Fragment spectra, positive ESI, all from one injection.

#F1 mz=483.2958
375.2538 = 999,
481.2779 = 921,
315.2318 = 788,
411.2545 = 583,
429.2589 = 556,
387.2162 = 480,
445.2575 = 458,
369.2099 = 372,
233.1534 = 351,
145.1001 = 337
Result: Ion C26H43O8+, likely [M+H]+ of C26H42O8; structure open. Eluted at 3.5 min.

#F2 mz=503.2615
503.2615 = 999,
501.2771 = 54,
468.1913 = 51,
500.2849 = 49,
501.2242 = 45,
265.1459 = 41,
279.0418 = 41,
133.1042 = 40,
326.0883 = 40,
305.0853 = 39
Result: Best ion formula, uncertain: C26H40NaO8+. A better scan would help confirm this. Eluted at 3.4 min.

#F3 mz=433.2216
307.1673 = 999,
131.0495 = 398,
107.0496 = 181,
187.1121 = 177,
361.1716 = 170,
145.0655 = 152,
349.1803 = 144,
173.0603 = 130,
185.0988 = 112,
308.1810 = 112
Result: Ion C24H33O7+, likely [M+H]+ of C24H32O7; structure open. Estimated probability 0.80. Eluted at 3.5 min.
Annotated peaks: 349.1803: C23H25O3+ (CH8O4 lost); 307.1673: C21H23O2+ (C3H10O5 lost); 187.1121: C13H15O+; 173.0603: C11H9O2+; 145.0655: C10H9O+; 131.0495: C9H7O+; 107.0496: C7H7O+
Chance of each structure for C24H32O7 [M+H]+: 21% CCOC(=O)OC1(C(=O)CO)CCC2C3CCC4=CC(=O)C=CC4(C)C3C(O)CC21C; 6% CCOC(=O)OCC(=O)C1(O)CCC2C3CCC4=CC(=O)C=CC4(C)C3C(O)CC21C; 73% other

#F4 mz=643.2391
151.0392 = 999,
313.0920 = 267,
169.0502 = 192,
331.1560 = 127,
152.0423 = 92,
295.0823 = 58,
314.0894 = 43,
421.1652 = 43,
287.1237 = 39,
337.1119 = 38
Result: Best ion formula, uncertain: C33H39O13+. Estimated probability 0.70. Eluted at 3.4 min.
Annotated peaks: 421.1652: C25H25O6+; 313.0920: C14H17O8+; 295.0823: C14H15O7+; 169.0502: C8H9O4+; 151.0392: C8H7O3+

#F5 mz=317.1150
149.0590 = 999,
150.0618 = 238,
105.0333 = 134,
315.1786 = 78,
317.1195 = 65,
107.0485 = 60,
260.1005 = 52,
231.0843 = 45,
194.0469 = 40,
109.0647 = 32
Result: Ion C15H22ClO5+, likely [M+H]+ of C15H21ClO5; structure open. A better scan would help confirm this. Estimated probability 0.79. Eluted at 3.5 min.
Annotated peaks: 149.0590: C9H9O2+ (C6H13ClO3 lost); 107.0485: C7H7O+; 105.0333: C7H5O+
Chance of each structure for C15H21ClO5 [M+H]+: 10% 2-[2-[2-(2-chloroethoxy)ethoxy]ethoxy]ethyl benzoate, O=C(OCCOCCOCCOCCCl)c1ccccc1 (in silico); 90% other

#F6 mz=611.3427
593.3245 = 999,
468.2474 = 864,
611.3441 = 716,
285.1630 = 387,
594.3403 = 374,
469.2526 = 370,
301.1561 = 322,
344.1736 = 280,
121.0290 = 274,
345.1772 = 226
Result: Ion C33H47N4O7+, likely [M+H]+ of C33H46N4O7; structure open. A better scan would help confirm this. Estimated probability 0.89. Eluted at 3.4 min.
Annotated peaks: 611.3441: C33H47N4O7+ precursor; 594.3403: C33H46N4O6+•; 468.2474: C26H34N3O5+ (C7H13NO2 lost); 345.1772: C14H25N4O6+; 344.1736: C22H22N3O+; 301.1561: C20H19N3+•; 285.1630: C22H21+; 121.0290: C7H5O2+

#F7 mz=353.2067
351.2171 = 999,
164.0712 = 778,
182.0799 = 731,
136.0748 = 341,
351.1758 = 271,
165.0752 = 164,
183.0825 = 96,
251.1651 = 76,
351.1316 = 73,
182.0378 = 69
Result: Best ion formula, uncertain: C18H29N2O5+. A better scan would help confirm this. Estimated probability 0.87. Eluted at 3.4 min.
Annotated peaks: 251.1651: C15H23O3+ (C3H6N2O2 lost); 182.0799: C9H12NO3+ (C9H17NO2 lost); 164.0712: C9H10NO2+ (C9H19NO3 lost); 136.0748: C8H10NO+
Chance of each structure for C18H28N2O5 [M+H]+: 11% CC(C)(C)OC(=O)NC(C=CC(=O)OC1CCC1)CC1CCNC1=O; 89% other

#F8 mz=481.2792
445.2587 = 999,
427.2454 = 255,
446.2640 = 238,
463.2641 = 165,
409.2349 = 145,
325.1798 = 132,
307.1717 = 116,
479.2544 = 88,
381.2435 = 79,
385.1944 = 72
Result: Best ion formula, uncertain: C26H41O8+. Estimated probability 0.64. Eluted at 3.4 min.
Annotated peaks: 445.2587: C26H37O6+ (2 H2O lost); 427.2454: C26H35O5+ (3 H2O lost); 409.2349: C26H33O4+ (H8O4 lost); 381.2435: C25H33O3+ (CH8O5 lost)

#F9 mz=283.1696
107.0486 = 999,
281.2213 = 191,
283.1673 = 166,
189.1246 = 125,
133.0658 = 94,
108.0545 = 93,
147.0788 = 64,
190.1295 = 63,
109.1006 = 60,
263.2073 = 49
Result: Best ion formula, uncertain: C19H23O2+. A better scan would help confirm this. Estimated probability 0.79. Eluted at 3.5 min.
Annotated peaks: 283.1673: C19H23O2+ precursor; 109.1006: C8H13+ (C11H10O2 lost); 107.0486: C7H7O+ (C12H16O lost)

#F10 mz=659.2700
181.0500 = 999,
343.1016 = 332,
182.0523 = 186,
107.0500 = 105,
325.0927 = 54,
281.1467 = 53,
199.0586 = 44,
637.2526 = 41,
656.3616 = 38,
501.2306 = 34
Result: Ion C34H43O13+, likely [M+H]+ of C34H42O13; structure open. A better scan would help confirm this. Estimated probability 0.71. Eluted at 3.5 min.
Annotated peaks: 343.1016: C15H19O9+; 325.0927: C15H17O8+; 181.0500: C9H9O4+; 107.0500: C7H7O+

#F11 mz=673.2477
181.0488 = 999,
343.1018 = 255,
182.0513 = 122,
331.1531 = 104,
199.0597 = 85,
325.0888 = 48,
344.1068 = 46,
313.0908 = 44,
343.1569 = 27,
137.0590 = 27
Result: Best ion formula, uncertain: C34H41O14+. Estimated probability 0.88. Eluted at 3.4 min.
Annotated peaks: 343.1018: C15H19O9+; 331.1531: C19H23O5+; 313.0908: C14H17O8+; 199.0597: C9H11O5+; 181.0488: C9H9O4+

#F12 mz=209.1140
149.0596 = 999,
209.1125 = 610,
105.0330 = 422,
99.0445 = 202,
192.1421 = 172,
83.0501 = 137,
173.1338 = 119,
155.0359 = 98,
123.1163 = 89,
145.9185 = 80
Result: Fragments with one fitting formula: 123.1163 C9H15+, 99.0445 C5H7O2+. Eluted at 3.4 min.

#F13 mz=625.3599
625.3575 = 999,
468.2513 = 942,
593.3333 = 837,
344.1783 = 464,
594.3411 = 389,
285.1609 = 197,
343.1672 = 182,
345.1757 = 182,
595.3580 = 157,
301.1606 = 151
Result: Ion C34H49N4O7+, likely [M+H]+ of C34H48N4O7; structure open. A better scan would help confirm this. Estimated probability 0.87. Eluted at 3.5 min.
Annotated peaks: 625.3575: C34H49N4O7+ precursor; 594.3411: C33H46N4O6+•; 593.3333: C33H45N4O6+ (CH4O lost); 345.1757: C14H25N4O6+; 344.1783: C24H24O2+•; 285.1609: C17H21N2O2+

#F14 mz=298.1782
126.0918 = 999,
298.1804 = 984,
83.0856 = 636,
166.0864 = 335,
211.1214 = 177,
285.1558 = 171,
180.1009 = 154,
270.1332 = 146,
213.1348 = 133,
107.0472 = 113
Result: Fragments with one fitting formula: 126.0918 C7H12NO+, 83.0856 C6H11+. Eluted at 3.5 min.

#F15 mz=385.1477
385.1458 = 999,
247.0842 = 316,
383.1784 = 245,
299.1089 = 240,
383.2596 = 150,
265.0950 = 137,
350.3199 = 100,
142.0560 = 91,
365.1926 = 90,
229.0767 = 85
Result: No annotation. Eluted at 3.4 min.

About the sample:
Sample origin: Homo sapiens
Instrument: maXis
This injection: material: feces
Data set: Danone fermentation study
Keywords: fecal, fermentation, fermented foods
